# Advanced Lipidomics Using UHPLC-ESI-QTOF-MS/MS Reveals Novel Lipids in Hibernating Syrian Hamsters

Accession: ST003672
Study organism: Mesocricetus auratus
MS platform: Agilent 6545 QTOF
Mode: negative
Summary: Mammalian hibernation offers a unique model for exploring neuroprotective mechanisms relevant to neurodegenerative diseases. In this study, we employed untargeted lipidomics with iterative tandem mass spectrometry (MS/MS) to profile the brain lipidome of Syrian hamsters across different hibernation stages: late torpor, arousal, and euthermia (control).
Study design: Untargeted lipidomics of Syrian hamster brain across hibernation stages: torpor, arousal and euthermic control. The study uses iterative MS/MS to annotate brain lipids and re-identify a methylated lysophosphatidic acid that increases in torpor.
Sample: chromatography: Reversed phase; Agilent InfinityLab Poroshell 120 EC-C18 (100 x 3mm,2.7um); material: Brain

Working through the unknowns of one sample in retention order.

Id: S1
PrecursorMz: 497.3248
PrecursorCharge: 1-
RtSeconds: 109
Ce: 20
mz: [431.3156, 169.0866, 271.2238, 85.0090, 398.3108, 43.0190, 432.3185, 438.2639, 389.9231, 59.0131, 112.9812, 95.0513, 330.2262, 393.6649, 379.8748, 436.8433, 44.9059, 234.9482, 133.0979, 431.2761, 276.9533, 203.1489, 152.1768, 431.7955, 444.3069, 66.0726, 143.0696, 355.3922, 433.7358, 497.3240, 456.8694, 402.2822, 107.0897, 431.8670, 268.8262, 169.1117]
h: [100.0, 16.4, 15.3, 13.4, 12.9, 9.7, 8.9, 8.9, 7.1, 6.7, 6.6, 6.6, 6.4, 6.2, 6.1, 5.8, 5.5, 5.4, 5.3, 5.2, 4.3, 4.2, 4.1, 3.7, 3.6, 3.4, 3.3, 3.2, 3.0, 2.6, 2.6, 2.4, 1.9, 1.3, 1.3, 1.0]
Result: By mass alone: 133.0979 C5H13N2O2-, 59.0131 C2H3O2-, 43.0190 C2H3O-.

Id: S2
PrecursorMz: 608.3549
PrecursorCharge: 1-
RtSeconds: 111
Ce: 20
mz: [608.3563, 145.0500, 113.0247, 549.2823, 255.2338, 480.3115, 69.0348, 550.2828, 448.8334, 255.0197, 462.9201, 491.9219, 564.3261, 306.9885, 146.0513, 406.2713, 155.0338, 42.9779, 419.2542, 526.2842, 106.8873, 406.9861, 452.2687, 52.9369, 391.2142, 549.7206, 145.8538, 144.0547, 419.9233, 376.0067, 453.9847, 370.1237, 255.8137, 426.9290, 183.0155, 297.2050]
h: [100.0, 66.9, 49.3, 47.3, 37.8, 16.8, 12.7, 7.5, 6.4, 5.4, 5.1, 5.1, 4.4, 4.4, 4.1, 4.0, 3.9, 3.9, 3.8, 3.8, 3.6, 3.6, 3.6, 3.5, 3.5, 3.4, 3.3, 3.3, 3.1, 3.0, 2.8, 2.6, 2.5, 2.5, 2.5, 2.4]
assignment: ["C29H55NO10P- precursor", "C6H9O4-", "C5H5O3-", "C26H46O10P-", null, null, "C4H5O-", null, null, null, null, null, null, null, null, "C20H41NO5P-", "C7H7O4-", null, "C21H40O6P-", null, null, null, null, null, null, null, null, null, null, null, null, null, null, null, null, null]
Result: Likely the lipid PC 21:1;O2 (C29H56NO10P, [M-H]-). (p = 0.75)

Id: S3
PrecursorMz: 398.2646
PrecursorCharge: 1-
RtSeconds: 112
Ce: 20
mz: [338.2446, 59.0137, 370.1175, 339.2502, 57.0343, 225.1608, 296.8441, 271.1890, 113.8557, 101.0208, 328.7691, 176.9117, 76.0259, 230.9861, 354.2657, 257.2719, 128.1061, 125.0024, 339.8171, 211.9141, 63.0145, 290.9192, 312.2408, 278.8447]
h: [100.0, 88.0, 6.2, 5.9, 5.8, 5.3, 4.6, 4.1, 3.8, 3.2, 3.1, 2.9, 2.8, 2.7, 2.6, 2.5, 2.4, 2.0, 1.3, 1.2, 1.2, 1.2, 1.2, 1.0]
assignment: ["C18H32N3O3-", "C2H3O2-", null, null, "C3H5O-", "C12H21N2O2-", null, null, null, null, null, null, null, null, null, null, null, null, null, null, null, null, null, null]
Result: Ion formula probably C20H36N3O5-. (p = 0.89)
